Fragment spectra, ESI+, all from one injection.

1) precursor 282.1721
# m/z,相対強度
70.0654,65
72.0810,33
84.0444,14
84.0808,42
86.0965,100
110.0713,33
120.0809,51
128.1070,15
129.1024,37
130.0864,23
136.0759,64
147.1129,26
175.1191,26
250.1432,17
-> Small ions: 120.0809 C8H10N+, 86.0965 C5H12N+, 84.0808 C5H10N+, 72.0810 C4H10N+, 70.0654 C4H8N+. Often a marker: 120.0809 (phenylalanine immonium), 86.0965 (leucine or isoleucine immonium), 84.0808 (lysine or pipecolate immonium); isomers are possible. Eluted at 2.2 min.

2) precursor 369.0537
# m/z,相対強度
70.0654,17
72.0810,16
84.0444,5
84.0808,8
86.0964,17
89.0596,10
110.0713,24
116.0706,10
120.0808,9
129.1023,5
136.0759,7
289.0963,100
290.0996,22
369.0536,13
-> Ranked ion formulas (unconfirmed): C18H13N2O5S+, score 0.20. Neutral losses: SO3 to 289.0963. Small ions: 120.0808 C8H10N+, 116.0706 C5H10NO2+, 89.0596 C4H9O2+, 86.0964 C5H12N+, 84.0808 C5H10N+, 84.0444 C4H6NO+, 72.0810 C4H10N+, 70.0654 C4H8N+. Often a marker: 86.0964 (leucine or isoleucine immonium), 70.0654 (proline immonium); isomers are possible. Eluted at 2.1 min.

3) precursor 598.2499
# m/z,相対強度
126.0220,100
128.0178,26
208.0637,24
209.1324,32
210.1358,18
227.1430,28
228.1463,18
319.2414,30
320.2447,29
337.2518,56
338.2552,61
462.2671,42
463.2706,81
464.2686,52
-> Unassigned. Eluted at 2.9 min.

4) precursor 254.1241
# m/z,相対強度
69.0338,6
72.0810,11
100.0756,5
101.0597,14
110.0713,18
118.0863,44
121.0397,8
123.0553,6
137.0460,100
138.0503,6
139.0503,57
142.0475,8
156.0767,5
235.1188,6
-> Likely Didanosine, O=c1nc[nH]c2c1ncn2C1CCC(CO)O1 or a close isomer (C10H12N4O3, [M+NH4]+). Eluted at 0.4 min.
Candidates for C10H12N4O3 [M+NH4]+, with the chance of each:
0.45 Didanosine, O=c1nc[nH]c2c1ncn2C1CCC(CO)O1
0.55 something else
Peak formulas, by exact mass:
156.0767 = C6H10N3O2+ (loss of C4H6N2O)
139.0503 = C6H7N2O2+
137.0460 = C5H5N4O+
123.0553 = C6H7N2O+
121.0397 = C6H5N2O+
118.0863 = C5H12NO2+
110.0713 = C5H8N3+
101.0597 = C5H9O2+
100.0756 = C5H10NO+
72.0810 = C4H10N+
69.0338 = C4H5O+

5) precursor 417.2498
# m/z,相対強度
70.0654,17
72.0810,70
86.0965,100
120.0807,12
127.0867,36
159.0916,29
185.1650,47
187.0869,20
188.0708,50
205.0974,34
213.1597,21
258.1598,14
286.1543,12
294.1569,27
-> [M+H]+ of C22H32N4O4; a weak lead is CC(C)CC(NC(=O)C(N)C(C)C)C(=O)NC(Cc1c[nH]c2ccccc12)C(=O)O or something close to it. Likely class: Polypeptides. Eluted at 3.1 min.
Candidates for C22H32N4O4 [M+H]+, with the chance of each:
0.14 CC(C)CC(NC(=O)C(N)C(C)C)C(=O)NC(Cc1c[nH]c2ccccc12)C(=O)O
0.05 CCC(C)C(NC(=O)C(N)C(C)C)C(=O)NC(Cc1c[nH]c2ccccc12)C(=O)O
0.81 something else
Peak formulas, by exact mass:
294.1569 = C15H22N2O4+•
286.1543 = C16H20N3O2+
258.1598 = C15H20N3O+
213.1597 = C11H21N2O2+
205.0974 = C11H13N2O2+
188.0708 = C11H10NO2+
187.0869 = C11H11N2O+
185.1650 = C10H21N2O+
159.0916 = C10H11N2+
127.0867 = C6H11N2O+
120.0807 = C8H10N+
86.0965 = C5H12N+
72.0810 = C4H10N+
70.0654 = C4H8N+

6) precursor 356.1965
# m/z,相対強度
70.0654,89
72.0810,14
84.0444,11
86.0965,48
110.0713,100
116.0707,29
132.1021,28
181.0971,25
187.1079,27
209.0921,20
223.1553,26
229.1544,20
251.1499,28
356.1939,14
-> Ranked ion formulas (unconfirmed): C20H26N3O3+, score 0.56. Top candidate: [M+H]+ of C20H25N3O3. Assuming C20H26N3O3+: assigned ions: 229.1544 C11H21N2O3+, 209.0921 C10H13N2O3+, 187.1079 C8H15N2O3+, 181.0971 C9H13N2O2+, 132.1021 C6H14NO2+, 116.0707 C5H10NO2+, 110.0713 C5H8N3+, 86.0965 C5H12N+, 84.0444 C4H6NO+, 72.0810 C4H10N+, 70.0654 C4H8N+. Eluted at 1.5 min.

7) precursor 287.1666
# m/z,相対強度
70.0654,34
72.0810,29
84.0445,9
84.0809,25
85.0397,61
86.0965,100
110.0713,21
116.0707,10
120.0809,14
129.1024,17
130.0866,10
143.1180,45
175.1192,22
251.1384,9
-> Small ions: 86.0965 C5H12N+, 85.0397 C3H5N2O+, 84.0809 C5H10N+, 84.0445 C4H6NO+, 72.0810 C4H10N+, 70.0654 C4H8N+. Often a marker: 86.0965 (leucine or isoleucine immonium), 84.0809 (lysine or pipecolate immonium), 70.0654 (proline immonium); isomers are possible. Eluted at 2.5 min.

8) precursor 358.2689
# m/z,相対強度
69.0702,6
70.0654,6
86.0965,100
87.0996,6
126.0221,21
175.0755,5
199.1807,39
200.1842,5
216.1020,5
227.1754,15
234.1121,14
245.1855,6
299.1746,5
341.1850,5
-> Likely formula C18H35N3O4 ([M+H]+, ion C18H36N3O4+). Eluted at 3.0 min.
Candidates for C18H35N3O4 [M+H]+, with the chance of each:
0.15 Leu-leu-leu, CC(C)CC(N)C(=O)NC(CC(C)C)C(=O)NC(CC(C)C)C(=O)O
0.04 Ile-Ile-Ile, CCC(C)C(N)C(=O)NC(C(=O)NC(C(=O)O)C(C)CC)C(C)CC
0.81 something else
Peak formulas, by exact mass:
245.1855 = C12H25N2O3+
227.1754 = C12H23N2O2+
199.1807 = C11H23N2O+
175.0755 = C11H11O2+
86.0965 = C5H12N+
70.0654 = C4H8N+
69.0702 = C5H9+

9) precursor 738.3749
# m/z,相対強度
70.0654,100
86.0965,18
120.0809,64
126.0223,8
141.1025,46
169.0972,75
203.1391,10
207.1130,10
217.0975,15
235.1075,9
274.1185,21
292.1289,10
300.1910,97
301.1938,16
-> Small ions: 120.0809 C8H10N+, 86.0965 C5H12N+, 70.0654 C4H8N+. Often a marker: 120.0809 (phenylalanine immonium), 86.0965 (leucine or isoleucine immonium), 70.0654 (proline immonium); isomers are possible. Eluted at 3.3 min.

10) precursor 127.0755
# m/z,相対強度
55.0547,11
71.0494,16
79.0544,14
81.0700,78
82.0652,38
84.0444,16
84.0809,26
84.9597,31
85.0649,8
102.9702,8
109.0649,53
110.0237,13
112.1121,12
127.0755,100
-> Neutral losses: H2O to 109.0649, C2H2O to 85.0649, CH2O2 to 81.0700. Small ions: 84.0444 C4H6NO+, 82.0652 C5H8N+, 81.0700 C6H9+, 79.0544 C6H7+, 55.0547 C4H7+. Often a marker: 84.0444 (glutamate or glutamine fragment); isomers are possible. Eluted at 2.3 min.

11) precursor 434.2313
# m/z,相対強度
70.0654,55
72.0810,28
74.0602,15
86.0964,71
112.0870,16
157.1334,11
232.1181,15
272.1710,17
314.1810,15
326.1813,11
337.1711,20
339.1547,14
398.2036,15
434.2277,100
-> Small ions: 86.0964 C5H12N+, 74.0602 C3H8NO+, 72.0810 C4H10N+, 70.0654 C4H8N+. Often a marker: 86.0964 (leucine or isoleucine immonium), 70.0654 (proline immonium); isomers are possible. Eluted at 0.8 min.

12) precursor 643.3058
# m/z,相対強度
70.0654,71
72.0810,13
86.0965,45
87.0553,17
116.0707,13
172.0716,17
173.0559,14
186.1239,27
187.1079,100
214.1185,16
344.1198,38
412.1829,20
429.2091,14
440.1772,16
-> Tentative composition C26H43N8O11+. This ion alone may not settle the call. Eluted at 1.7 min.
Peak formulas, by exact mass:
440.1772 = C18H26N5O8+
214.1185 = C9H16N3O3+
187.1079 = C8H15N2O3+
186.1239 = C8H16N3O2+
172.0716 = C6H10N3O3+
116.0707 = C5H10NO2+
87.0553 = C3H7N2O+
86.0965 = C5H12N+
72.0810 = C4H10N+
70.0654 = C4H8N+

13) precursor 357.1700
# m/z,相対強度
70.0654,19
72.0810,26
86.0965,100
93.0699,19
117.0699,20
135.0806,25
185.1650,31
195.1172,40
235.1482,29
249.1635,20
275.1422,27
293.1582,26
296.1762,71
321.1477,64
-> Likely calcium adduct ion: CaC13H30N2O5Na+. Eluted at 3.2 min.

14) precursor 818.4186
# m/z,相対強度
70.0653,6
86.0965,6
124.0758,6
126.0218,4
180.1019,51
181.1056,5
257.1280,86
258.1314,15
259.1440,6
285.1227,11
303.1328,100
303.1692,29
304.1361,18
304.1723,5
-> Small ions: 86.0965 C5H12N+, 70.0653 C4H8N+. Eluted at 3.1 min.

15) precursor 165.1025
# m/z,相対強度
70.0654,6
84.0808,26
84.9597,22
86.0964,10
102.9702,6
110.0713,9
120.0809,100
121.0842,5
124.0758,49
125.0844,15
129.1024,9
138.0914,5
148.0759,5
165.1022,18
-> Tentative composition C9H13N2O+. Eluted at 2.0 min.
Peak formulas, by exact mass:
165.1022 = precursor
148.0759 = C9H10NO+ (loss of NH3)
138.0914 = C8H12NO+ (loss of HCN)
124.0758 = C7H10NO+ (loss of C2H3N)
120.0809 = C8H10N+ (loss of CH3NO)
84.0808 = C5H10N+ (loss of C4H3NO)
70.0654 = C4H8N+ (loss of C5H5NO)

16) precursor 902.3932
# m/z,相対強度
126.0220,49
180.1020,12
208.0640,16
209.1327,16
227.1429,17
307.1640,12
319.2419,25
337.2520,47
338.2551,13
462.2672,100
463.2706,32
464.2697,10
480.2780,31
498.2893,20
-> No annotation. Eluted at 3.0 min.

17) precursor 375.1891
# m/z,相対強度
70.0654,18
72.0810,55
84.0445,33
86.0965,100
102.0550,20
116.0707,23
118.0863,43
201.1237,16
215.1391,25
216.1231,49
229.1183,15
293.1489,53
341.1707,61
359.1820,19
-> Tentative composition C15H27N4O7+. Eluted at 0.6 min.
Peak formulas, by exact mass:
229.1183 = C10H17N2O4+
216.1231 = C10H18NO4+
215.1391 = C10H19N2O3+
201.1237 = C9H17N2O3+
118.0863 = C5H12NO2+
116.0707 = C5H10NO2+
102.0550 = C4H8NO2+
86.0965 = C5H12N+
84.0445 = C4H6NO+
72.0810 = C4H10N+
70.0654 = C4H8N+

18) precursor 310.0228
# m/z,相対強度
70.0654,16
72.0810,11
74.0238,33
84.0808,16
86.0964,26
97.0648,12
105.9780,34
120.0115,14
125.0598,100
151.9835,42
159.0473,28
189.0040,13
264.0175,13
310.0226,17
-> Ranked ion formulas (unconfirmed): C9H12NO9S+, score 0.48; C9H14NO7P2+, score 0.09. Neutral losses: CH2O2 to 264.0175. Small ions: 86.0964 C5H12N+, 84.0808 C5H10N+, 74.0238 C2H4NO2+, 72.0810 C4H10N+, 70.0654 C4H8N+. Often a marker: 86.0964 (leucine or isoleucine immonium), 84.0808 (lysine or pipecolate immonium), 70.0654 (proline immonium); isomers are possible. Eluted at 1.9 min.

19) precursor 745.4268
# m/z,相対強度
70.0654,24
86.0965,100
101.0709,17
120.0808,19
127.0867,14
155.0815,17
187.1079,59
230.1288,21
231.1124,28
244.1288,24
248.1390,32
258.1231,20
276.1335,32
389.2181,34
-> Tentative composition C36H57N8O9+. Eluted at 3.1 min.
Peak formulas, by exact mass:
276.1335 = C14H18N3O3+
258.1231 = C14H16N3O2+
248.1390 = C13H18N3O2+
244.1288 = C10H18N3O4+
231.1124 = C13H15N2O2+
230.1288 = C13H16N3O+
187.1079 = C8H15N2O3+
155.0815 = C7H11N2O2+
127.0867 = C6H11N2O+
120.0808 = C8H10N+
101.0709 = C4H9N2O+
86.0965 = C5H12N+
70.0654 = C4H8N+

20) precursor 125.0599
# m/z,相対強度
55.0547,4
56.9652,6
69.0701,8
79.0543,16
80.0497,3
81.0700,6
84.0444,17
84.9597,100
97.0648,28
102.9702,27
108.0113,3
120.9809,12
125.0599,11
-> Composition C7H9O2+; not identified further. This scan alone may not settle the call. Some main peaks are unassigned, so the spectrum may be mixed. Eluted at 2.7 min.

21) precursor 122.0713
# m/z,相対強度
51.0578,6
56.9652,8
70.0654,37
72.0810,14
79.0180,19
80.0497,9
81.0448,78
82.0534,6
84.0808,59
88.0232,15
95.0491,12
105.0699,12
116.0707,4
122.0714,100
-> Composition C6H8N3+; not identified further. Eluted at 1.1 min.

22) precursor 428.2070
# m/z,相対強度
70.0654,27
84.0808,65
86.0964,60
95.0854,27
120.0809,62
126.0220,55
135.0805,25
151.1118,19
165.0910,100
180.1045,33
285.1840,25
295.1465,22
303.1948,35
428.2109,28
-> Ranked ion formulas (unconfirmed): C21H34NO6S+, score 0.14. Small ions: 120.0809 C8H10N+, 95.0854 C7H11+, 86.0964 C5H12N+, 84.0808 C5H10N+, 70.0654 C4H8N+. Often a marker: 120.0809 (phenylalanine immonium), 86.0964 (leucine or isoleucine immonium), 84.0808 (lysine or pipecolate immonium); isomers are possible. Eluted at 3.0 min.

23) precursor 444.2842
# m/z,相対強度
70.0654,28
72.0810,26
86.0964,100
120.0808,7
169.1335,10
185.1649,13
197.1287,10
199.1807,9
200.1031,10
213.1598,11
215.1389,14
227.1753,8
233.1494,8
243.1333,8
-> Tentative composition C20H38N5O6+. Eluted at 2.2 min.
Peak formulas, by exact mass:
243.1333 = C11H19N2O4+
233.1494 = C10H21N2O4+
227.1753 = C12H23N2O2+
215.1389 = C10H19N2O3+
213.1598 = C11H21N2O2+
200.1031 = C8H14N3O3+
199.1807 = C11H23N2O+
197.1287 = C10H17N2O2+
185.1649 = C10H21N2O+
169.1335 = C9H17N2O+
120.0808 = C8H10N+
86.0964 = C5H12N+
72.0810 = C4H10N+
70.0654 = C4H8N+

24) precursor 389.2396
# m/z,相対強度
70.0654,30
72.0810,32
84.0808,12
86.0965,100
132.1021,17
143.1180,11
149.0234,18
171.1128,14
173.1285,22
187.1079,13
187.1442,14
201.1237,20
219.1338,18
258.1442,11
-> Likely formula C17H32N4O6 ([M+H]+, ion C17H33N4O6+). This scan alone may not settle the call. Eluted at 2.0 min.
Peak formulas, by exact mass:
258.1442 = C11H20N3O4+
219.1338 = C9H19N2O4+
201.1237 = C9H17N2O3+
187.1442 = C9H19N2O2+
187.1079 = C8H15N2O3+
173.1285 = C8H17N2O2+
171.1128 = C8H15N2O2+
149.0234 = C8H5O3+
143.1180 = C7H15N2O+
132.1021 = C6H14NO2+
86.0965 = C5H12N+
84.0808 = C5H10N+
72.0810 = C4H10N+
70.0654 = C4H8N+

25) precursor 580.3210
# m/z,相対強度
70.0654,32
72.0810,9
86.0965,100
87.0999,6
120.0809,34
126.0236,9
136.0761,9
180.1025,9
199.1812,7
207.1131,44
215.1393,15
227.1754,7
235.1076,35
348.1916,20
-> Small ions: 120.0809 C8H10N+, 86.0965 C5H12N+, 72.0810 C4H10N+, 70.0654 C4H8N+. Often a marker: 120.0809 (phenylalanine immonium), 86.0965 (leucine or isoleucine immonium), 70.0654 (proline immonium); isomers are possible. Eluted at 3.1 min.

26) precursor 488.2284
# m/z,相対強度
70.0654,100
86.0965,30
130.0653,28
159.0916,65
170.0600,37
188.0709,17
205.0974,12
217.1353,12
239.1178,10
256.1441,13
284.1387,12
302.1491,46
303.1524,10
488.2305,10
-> Likely NC(Cc1c[nH]c2ccccc12)C(=O)N1CCCC1C(=O)NC(Cc1c[nH]c2ccccc12)C(=O)O or a close isomer (C27H29N5O4, [M+H]+). Eluted at 3.2 min.
Candidates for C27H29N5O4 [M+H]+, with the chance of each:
0.73 NC(Cc1c[nH]c2ccccc12)C(=O)N1CCCC1C(=O)NC(Cc1c[nH]c2ccccc12)C(=O)O
0.27 something else
Peak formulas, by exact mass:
488.2305 = precursor
302.1491 = C16H20N3O3+
284.1387 = C16H18N3O2+
256.1441 = C15H18N3O+
239.1178 = C15H15N2O+
205.0974 = C11H13N2O2+
188.0709 = C11H10NO2+
170.0600 = C11H8NO+
159.0916 = C10H11N2+
130.0653 = C9H8N+
86.0965 = C5H12N+
70.0654 = C4H8N+

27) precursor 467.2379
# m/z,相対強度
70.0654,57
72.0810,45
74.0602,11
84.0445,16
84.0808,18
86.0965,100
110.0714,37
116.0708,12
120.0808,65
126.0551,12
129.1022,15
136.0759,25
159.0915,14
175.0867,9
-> Small ions: 159.0915 C10H11N2+, 120.0808 C8H10N+, 116.0708 C5H10NO2+, 86.0965 C5H12N+, 84.0808 C5H10N+, 84.0445 C4H6NO+, 74.0602 C3H8NO+, 72.0810 C4H10N+, 70.0654 C4H8N+. Often a marker: 120.0808 (phenylalanine immonium), 86.0965 (leucine or isoleucine immonium), 84.0808 (lysine or pipecolate immonium); isomers are possible. Eluted at 2.7 min.

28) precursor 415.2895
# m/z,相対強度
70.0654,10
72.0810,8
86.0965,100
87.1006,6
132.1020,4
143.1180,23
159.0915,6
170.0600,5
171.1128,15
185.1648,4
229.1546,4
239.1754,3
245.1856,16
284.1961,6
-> [M+H]+ of C20H38N4O5; a weak lead is CC(C)CC(NC(=O)C(CC(C)C)NC(=O)C(NC(=O)C(C)N)C(C)C)C(=O)O or something close to it. Likely class: Polypeptides. Eluted at 3.2 min.
Peak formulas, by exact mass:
284.1961 = C14H26N3O3+
245.1856 = C12H25N2O3+
229.1546 = C11H21N2O3+
171.1128 = C8H15N2O2+
170.0600 = C11H8NO+
159.0915 = C10H11N2+
143.1180 = C7H15N2O+
86.0965 = C5H12N+
72.0810 = C4H10N+
70.0654 = C4H8N+

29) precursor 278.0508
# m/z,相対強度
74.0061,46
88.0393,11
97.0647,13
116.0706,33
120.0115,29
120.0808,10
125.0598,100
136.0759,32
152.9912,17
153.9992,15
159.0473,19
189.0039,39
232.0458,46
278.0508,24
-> Likely formula C10H15NO4S2 ([M+H]+, ion C10H16NO4S2+). Likely class: Carboxylic acids and derivatives. Eluted at 1.2 min.
Candidates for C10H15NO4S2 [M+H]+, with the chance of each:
0.15 NC(CSSCC1C(=O)CCCC1=O)C(=O)O (in silico)
0.85 something else
Peak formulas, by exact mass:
278.0508 = precursor
232.0458 = C9H14NO2S2+ (loss of CH2O2)
189.0039 = C7H9O2S2+ (loss of C3H7NO2)
159.0473 = C7H11O2S+
153.9992 = C3H8NO2S2+
136.0759 = C8H10NO+
125.0598 = C7H9O2+
120.0808 = C8H10N+
120.0115 = C3H6NO2S+
116.0706 = C5H10NO2+
97.0647 = C6H9O+
88.0393 = C3H6NO2+
74.0061 = C2H4NS+

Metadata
Organism: Mus musculus
MS platform: Q-Exactive
Preparation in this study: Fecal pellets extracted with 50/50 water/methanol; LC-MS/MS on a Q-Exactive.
Sample metadata: material: feces; latitude and longitude as deposited: 32.84 N, 117.26 W; dose: 6 weeks; time: collection 3; setting: In chamber; cage: 5; genotype: LDLR knockout; treatment: intermittent hypoxia (IHH); medium: high-fat diet; extract: 50/50 water/methanol
Data set: Mouse Fecal Metabolites
